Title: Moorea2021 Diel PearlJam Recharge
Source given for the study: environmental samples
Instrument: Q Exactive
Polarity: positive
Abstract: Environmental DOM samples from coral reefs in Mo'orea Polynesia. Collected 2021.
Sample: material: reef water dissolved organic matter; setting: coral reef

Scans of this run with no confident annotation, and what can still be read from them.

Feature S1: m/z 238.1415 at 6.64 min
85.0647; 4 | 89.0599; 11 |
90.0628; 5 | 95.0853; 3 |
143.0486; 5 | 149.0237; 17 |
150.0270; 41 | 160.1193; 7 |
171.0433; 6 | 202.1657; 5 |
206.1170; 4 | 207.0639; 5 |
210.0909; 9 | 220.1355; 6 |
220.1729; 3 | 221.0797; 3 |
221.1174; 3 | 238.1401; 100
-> The ion is C11H21NNaO3+. Another ion of the same compound would help confirm this.

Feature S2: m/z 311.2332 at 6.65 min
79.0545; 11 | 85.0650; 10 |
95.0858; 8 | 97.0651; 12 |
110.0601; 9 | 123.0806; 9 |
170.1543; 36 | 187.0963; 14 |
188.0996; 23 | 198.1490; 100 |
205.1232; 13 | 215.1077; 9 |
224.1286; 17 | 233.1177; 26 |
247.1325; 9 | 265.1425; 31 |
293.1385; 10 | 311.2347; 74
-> Best ion formula, uncertain: C17H31N2O3+. A better scan would help confirm this. (p = 0.82).
Peak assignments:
- 79.0545: C6H7+
- 85.0650: C5H9O+
- 95.0858: C7H11+
- 97.0651: C6H9O+
- 110.0601: C6H8NO+
- 123.0806: C8H11O+
- 170.1543: C10H20NO+
- 198.1490: C11H20NO2+
- 224.1286: C12H18NO3+ (C5H13N lost)
- 311.2347: C17H31N2O3+ precursor

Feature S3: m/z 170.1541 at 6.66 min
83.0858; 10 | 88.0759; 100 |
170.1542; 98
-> Likely formula C10H19NO ([M+H]+, ion C10H20NO+). (p = 0.75).
Peak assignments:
- 83.0858: C6H11+ (C4H9NO lost)
- 88.0759: C4H10NO+ (C6H10 lost)
- 170.1542: C10H20NO+ precursor

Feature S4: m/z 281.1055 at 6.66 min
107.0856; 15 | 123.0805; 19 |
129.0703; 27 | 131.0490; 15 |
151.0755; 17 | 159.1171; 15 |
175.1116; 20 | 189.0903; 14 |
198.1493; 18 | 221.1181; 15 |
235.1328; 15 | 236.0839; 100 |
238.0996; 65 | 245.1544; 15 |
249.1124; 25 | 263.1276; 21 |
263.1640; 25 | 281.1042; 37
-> Best ion formula, uncertain: C14H18ClN2O2+. A better scan would help confirm this. (p = 0.77).
Peak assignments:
- 107.0856: C8H11+
- 123.0805: C8H11O+
- 129.0703: C10H9+
- 131.0490: C9H7O+
- 151.0755: C9H11O2+
- 159.1171: C12H15+
- 175.1116: C12H15O+
- 189.0903: C12H13O2+ (C2H5ClN2 lost)
- 236.0839: C13H15ClNO+ (CH3NO lost)
- 238.0996: C13H17ClNO+ (HNCO lost)
- 281.1042: C14H18ClN2O2+ precursor

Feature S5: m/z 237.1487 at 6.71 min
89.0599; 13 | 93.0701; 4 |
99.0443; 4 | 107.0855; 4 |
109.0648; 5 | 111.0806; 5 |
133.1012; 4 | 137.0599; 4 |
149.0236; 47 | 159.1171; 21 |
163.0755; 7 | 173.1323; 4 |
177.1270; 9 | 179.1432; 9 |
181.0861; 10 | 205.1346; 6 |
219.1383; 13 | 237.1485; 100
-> Likely formula C14H20O3 ([M+H]+, ion C14H21O3+). (p = 0.96).
Peak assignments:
- 93.0701: C7H9+
- 99.0443: C5H7O2+
- 107.0855: C8H11+
- 109.0648: C7H9O+
- 111.0806: C7H11O+
- 133.1012: C10H13+
- 137.0599: C8H9O2+
- 159.1171: C12H15+ (C2H6O3 lost)
- 163.0755: C10H11O2+ (C4H10O lost)
- 173.1323: C13H17+ (CH2O2 + H2O lost)
- 177.1270: C12H17O+ (C2H4O2 lost)
- 179.1432: C12H19O+ (C2H2O2 lost)
- 181.0861: C10H13O3+ (C4H8 lost)
- 219.1383: C14H19O2+ (H2O lost)
- 237.1485: C14H21O3+ precursor

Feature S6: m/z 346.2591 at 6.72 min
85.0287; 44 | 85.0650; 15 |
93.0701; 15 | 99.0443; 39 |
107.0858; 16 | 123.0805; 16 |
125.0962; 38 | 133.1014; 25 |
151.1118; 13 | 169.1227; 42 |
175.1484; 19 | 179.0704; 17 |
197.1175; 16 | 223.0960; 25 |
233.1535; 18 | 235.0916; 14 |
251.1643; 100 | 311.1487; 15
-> Likely formula C18H32O5 ([M+NH4]+, ion C18H36NO5+). (p = 0.80).
Peak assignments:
- 85.0287: C4H5O2+
- 85.0650: C5H9O+
- 93.0701: C7H9+
- 99.0443: C5H7O2+
- 107.0858: C8H11+
- 123.0805: C8H11O+
- 125.0962: C8H13O+
- 133.1014: C10H13+
- 151.1118: C10H15O+
- 169.1227: C10H17O2+
- 175.1484: C13H19+
- 179.0704: C10H11O3+
- 233.1535: C15H21O2+
- 251.1643: C15H23O3+ (C3H13NO2 lost)

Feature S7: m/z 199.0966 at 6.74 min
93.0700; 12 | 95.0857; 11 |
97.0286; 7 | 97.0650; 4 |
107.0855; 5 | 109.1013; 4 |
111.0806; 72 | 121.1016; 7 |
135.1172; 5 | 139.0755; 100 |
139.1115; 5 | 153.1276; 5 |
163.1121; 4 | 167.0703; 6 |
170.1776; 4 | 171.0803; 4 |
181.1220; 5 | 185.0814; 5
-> Likely formula C10H14O4 ([M+H]+, ion C10H15O4+). (p = 0.75).
Peak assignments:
- 93.0700: C7H9+
- 95.0857: C7H11+
- 97.0286: C5H5O2+
- 97.0650: C6H9O+
- 107.0855: C8H11+ (C2H4O4 lost)
- 109.1013: C8H13+ (C2H2O4 lost)
- 111.0806: C7H11O+ (C3H4O3 lost)
- 121.1016: C9H13+ (CH2O4 lost)
- 139.0755: C8H11O2+ (C2H4O2 lost)
- 167.0703: C9H11O3+ (CH4O lost)
- 185.0814: C9H13O4+ (CH2 lost)

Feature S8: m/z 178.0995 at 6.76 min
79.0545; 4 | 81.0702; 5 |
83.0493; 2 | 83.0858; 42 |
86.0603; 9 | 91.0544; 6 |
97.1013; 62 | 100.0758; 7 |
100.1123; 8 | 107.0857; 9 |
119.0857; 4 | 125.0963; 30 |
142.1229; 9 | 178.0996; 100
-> [M+H]+ of C8H16ClNO; best candidate, uncertain: 8-chlorooctanamide, NC(=O)CCCCCCCCl. Likely class: Fatty Acyls. (p = 0.64).
Chance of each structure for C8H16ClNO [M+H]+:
- 8-chlorooctanamide, NC(=O)CCCCCCCCl 0.64
- none of these 0.36
Peak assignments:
- 79.0545: C6H7+ (C2H10ClNO lost)
- 81.0702: C6H9+ (C2H8ClNO lost)
- 83.0493: C5H7O+ (C3H10ClN lost)
- 83.0858: C6H11+ (C2H6ClNO lost)
- 86.0603: C4H8NO+ (C4H9Cl lost)
- 97.1013: C7H13+ (CH4ClNO lost)
- 100.0758: C5H10NO+ (C3H7Cl lost)
- 100.1123: C6H14N+ (C2H3ClO lost)
- 142.1229: C8H16NO+ (HCl lost)
- 178.0996: C8H17ClNO+ precursor
